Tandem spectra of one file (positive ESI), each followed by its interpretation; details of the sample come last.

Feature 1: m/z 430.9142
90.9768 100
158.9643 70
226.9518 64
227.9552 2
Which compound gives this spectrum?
Reads as salt cluster ion (C6H6O12Na7+). (p = 0.84). RT 5.2 min.

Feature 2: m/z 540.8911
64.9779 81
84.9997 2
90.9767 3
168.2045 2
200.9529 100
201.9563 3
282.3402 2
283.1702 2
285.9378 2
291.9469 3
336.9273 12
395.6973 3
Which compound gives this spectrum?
Reads as inorganic or metal-containing ion. (p = 0.80). RT 5.2 min.

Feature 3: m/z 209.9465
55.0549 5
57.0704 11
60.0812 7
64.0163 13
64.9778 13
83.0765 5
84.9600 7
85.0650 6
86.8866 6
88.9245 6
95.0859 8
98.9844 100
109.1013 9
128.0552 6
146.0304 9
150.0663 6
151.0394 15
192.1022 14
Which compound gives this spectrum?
No confident formula. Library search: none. RT 5.3 min.

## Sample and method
MS platform: Q Exactive
Method: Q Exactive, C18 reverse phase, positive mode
Run type: blank
Dataset: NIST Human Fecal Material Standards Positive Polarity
